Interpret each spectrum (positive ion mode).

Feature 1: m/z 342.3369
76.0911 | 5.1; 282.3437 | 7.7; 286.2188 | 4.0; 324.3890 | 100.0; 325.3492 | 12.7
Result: Ion formula probably C21H44NO2+. Some main peaks are unassigned, so the spectrum may be mixed. RT = 31.5 min

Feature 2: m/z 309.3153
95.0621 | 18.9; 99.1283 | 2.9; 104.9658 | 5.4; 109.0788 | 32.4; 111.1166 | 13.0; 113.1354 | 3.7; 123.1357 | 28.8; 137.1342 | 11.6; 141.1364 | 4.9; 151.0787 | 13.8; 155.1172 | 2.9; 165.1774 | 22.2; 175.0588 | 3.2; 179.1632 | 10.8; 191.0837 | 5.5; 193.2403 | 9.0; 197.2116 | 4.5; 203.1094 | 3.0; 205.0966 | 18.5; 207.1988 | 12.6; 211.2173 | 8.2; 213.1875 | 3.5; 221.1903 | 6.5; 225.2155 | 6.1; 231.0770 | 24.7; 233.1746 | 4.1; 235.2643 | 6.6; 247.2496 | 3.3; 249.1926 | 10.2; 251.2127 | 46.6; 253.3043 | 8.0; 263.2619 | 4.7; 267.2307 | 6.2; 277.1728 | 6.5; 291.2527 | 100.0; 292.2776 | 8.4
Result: Composition C21H41O+; not identified further. This scan alone may not settle the call. Some main peaks are unassigned, so the spectrum may be mixed. RT = 31.6 min

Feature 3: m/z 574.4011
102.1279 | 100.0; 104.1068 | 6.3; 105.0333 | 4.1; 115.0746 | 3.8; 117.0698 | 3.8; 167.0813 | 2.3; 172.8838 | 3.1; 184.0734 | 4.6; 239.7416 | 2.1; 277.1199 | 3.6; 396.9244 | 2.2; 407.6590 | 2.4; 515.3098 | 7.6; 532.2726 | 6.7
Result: Small ions: 104.1068 C5H14NO+, 102.1279 C6H16N+. RT = 31.7 min

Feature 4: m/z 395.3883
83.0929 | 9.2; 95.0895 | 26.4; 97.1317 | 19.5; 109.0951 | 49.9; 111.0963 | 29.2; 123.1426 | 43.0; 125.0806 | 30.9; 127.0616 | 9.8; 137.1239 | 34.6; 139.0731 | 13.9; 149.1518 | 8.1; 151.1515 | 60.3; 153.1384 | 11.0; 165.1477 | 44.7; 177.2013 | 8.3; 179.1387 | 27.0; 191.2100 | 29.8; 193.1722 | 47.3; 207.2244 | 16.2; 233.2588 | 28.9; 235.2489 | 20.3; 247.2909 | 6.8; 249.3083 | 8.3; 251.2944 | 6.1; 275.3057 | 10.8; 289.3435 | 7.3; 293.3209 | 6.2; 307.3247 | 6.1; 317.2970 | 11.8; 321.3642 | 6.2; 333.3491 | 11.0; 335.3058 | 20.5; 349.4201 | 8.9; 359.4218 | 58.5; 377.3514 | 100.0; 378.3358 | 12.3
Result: Composition C26H51O2+; not identified further. This scan alone may not settle the call. Some main peaks are unassigned, so the spectrum may be mixed. RT = 31.8 min

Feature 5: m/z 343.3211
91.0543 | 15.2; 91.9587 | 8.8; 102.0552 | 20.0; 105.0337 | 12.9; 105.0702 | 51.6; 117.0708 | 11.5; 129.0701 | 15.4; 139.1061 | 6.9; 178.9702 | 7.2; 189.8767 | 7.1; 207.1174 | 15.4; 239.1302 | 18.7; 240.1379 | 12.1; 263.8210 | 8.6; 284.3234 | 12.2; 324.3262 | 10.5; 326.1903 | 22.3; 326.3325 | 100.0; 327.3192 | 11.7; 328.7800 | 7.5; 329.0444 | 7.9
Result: Ion formula probably C21H43O3+. This scan alone may not settle the call. Some main peaks are unassigned, so the spectrum may be mixed. RT = 31.9 min

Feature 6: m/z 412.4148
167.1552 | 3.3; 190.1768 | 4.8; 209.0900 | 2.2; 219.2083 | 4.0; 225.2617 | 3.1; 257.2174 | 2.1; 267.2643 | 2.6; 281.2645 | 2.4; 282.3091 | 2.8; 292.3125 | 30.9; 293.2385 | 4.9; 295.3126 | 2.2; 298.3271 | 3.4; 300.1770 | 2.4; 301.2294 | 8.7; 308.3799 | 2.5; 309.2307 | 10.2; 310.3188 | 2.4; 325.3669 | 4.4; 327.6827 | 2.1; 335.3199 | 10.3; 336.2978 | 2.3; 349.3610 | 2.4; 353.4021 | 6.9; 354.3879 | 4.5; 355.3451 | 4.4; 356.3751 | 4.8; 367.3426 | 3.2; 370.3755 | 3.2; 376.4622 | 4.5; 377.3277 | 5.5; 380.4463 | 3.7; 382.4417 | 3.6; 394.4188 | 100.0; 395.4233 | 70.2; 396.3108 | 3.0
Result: Ion formula probably C26H54NO2+. This scan alone may not settle the call. Some main peaks are unassigned, so the spectrum may be mixed. RT = 32.0 min

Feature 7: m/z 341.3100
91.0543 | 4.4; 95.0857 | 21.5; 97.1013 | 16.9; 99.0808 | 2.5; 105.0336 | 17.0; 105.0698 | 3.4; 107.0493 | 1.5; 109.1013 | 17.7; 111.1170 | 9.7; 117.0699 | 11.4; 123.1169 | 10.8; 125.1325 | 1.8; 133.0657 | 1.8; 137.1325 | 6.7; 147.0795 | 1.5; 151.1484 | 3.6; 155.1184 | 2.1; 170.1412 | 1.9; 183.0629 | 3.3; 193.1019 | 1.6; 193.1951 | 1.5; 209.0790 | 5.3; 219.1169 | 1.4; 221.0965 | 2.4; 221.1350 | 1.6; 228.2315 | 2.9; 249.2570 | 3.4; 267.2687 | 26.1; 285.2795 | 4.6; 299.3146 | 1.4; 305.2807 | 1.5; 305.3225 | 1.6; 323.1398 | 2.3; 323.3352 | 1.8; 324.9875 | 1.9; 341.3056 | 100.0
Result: Small ions: 137.1325 C10H17+, 125.1325 C9H17+, 123.1169 C9H15+, 117.0699 C9H9+, 111.1170 C8H15+, 109.1013 C8H13+, 107.0493 C7H7O+, 105.0698 C8H9+, 99.0808 C6H11O+, 97.1013 C7H13+, 95.0857 C7H11+, 91.0543 C7H7+. RT = 32.0 min

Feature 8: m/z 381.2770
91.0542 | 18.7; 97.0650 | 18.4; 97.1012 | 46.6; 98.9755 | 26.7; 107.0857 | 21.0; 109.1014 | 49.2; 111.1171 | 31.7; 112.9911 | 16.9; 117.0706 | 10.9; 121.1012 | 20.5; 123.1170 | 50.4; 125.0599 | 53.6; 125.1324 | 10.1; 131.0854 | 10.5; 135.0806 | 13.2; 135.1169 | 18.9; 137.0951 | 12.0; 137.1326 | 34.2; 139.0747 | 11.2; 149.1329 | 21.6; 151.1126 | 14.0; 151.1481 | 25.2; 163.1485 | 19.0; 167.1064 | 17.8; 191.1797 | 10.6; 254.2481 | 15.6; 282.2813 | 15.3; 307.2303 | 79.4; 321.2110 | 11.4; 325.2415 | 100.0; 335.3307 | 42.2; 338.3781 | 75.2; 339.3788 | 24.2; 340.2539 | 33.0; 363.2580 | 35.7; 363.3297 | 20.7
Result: Small ions: 163.1485 C12H19+, 151.1481 C11H19+, 151.1126 C10H15O+, 149.1329 C11H17+, 137.1326 C10H17+, 135.1169 C10H15+, 135.0806 C9H11O+, 131.0854 C10H11+, 125.1324 C9H17+, 125.0599 C7H9O2+, 123.1170 C9H15+, 121.1012 C9H13+, 117.0706 C9H9+, 111.1171 C8H15+, 109.1014 C8H13+, 107.0857 C8H11+, 97.1012 C7H13+, 97.0650 C6H9O+, 91.0542 C7H7+. RT = 32.0 min

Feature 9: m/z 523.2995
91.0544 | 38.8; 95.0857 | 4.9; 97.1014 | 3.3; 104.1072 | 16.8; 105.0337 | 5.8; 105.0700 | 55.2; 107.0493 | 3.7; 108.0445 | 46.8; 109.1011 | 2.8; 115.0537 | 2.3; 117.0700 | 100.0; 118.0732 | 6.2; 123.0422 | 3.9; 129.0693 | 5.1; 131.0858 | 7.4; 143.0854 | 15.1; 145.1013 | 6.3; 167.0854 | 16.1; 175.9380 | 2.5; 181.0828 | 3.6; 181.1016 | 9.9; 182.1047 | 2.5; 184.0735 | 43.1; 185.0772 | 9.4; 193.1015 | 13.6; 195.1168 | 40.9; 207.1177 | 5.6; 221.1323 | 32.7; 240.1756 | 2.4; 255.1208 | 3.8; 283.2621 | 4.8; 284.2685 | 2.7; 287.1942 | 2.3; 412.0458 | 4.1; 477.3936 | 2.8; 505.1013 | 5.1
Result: Small ions: 145.1013 C11H13+, 143.0854 C11H11+, 131.0858 C10H11+, 129.0693 C10H9+, 117.0700 C9H9+, 108.0445 C6H6NO+, 105.0700 C8H9+, 104.1072 C5H14NO+, 91.0544 C7H7+. RT = 32.1 min

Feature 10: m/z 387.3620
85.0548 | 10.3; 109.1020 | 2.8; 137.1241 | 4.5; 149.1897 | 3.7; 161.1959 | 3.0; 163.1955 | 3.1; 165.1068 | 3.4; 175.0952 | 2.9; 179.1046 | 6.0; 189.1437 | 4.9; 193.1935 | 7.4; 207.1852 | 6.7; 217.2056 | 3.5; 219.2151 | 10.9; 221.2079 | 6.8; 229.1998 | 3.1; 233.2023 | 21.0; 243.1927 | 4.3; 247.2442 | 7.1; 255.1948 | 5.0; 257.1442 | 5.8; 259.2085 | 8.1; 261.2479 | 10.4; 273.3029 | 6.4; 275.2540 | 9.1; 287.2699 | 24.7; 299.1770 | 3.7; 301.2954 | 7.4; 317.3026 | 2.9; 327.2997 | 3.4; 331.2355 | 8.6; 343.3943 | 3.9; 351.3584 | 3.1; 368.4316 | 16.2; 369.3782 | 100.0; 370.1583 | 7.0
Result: Composition C27H47O+; not identified further. This scan alone may not settle the call. Some main peaks are unassigned, so the spectrum may be mixed. RT = 32.1 min

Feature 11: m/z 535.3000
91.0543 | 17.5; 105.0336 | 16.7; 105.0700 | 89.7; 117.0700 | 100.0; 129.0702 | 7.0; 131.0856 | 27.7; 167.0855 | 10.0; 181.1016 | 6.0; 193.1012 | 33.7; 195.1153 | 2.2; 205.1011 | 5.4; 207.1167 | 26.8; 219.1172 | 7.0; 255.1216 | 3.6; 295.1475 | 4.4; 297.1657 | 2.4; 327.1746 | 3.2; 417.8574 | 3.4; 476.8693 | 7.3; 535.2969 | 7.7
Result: Small ions: 131.0856 C10H11+, 129.0702 C10H9+, 117.0700 C9H9+, 105.0700 C8H9+, 91.0543 C7H7+. RT = 32.1 min

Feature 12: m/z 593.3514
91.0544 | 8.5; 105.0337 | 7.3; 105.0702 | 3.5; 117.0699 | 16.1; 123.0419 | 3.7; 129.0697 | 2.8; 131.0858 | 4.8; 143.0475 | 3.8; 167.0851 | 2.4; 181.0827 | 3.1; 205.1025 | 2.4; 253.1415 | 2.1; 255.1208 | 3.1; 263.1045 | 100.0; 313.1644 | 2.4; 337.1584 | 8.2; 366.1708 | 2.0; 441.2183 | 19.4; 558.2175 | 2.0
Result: Small ions: 117.0699 C9H9+, 91.0544 C7H7+. RT = 32.2 min

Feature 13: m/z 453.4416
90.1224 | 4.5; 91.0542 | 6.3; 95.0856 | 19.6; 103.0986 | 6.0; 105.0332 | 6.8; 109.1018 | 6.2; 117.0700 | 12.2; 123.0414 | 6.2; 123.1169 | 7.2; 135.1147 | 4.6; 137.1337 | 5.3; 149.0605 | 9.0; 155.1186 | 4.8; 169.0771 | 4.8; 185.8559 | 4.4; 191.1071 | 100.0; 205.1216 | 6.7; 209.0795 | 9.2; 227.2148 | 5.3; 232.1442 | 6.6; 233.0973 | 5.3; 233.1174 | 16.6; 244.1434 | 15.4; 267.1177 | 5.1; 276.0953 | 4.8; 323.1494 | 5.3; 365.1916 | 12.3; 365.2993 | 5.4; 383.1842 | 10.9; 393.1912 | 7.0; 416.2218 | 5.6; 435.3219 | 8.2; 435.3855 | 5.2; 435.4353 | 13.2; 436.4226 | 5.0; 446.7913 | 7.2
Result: Small ions: 123.1169 C9H15+, 117.0700 C9H9+, 109.1018 C8H13+, 103.0986 C3H11N4+, 95.0856 C7H11+, 91.0542 C7H7+. Ranked ion formulas (unconfirmed): C28H57N2O2+ (49% of fragment height). RT = 32.3 min

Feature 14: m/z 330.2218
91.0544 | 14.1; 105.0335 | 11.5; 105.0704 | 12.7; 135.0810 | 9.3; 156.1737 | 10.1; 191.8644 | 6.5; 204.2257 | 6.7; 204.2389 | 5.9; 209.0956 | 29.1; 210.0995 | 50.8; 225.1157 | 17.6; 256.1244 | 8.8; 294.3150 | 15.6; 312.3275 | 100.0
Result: Small ions: 105.0704 C8H9+, 91.0544 C7H7+. RT = 32.3 min

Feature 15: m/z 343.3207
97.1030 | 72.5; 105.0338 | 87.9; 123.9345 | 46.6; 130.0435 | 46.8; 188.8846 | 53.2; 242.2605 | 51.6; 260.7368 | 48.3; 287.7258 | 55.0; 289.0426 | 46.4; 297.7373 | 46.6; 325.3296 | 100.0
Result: Ion formula probably C21H43O3+. RT = 32.5 min

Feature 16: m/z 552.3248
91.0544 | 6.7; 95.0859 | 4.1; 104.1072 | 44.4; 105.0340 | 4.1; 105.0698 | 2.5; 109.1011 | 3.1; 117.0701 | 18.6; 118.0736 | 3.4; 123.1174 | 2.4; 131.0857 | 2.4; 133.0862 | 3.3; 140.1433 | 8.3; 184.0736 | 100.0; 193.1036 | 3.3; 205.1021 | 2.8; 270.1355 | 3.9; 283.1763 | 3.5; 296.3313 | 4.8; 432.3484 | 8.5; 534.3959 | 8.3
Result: Small ions: 140.1433 C9H18N+, 117.0701 C9H9+, 104.1072 C5H14NO+, 91.0544 C7H7+. RT = 32.6 min

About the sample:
Sample origin: Homo sapiens
Instrument: LTQ Orbitrap Velos
Time: 36 h
Method: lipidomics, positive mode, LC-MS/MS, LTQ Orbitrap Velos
Treatment: mock infection
Extract: MPLEx chloroform/methanol, lipid phase
Material: primary human airway epithelial cells
Study: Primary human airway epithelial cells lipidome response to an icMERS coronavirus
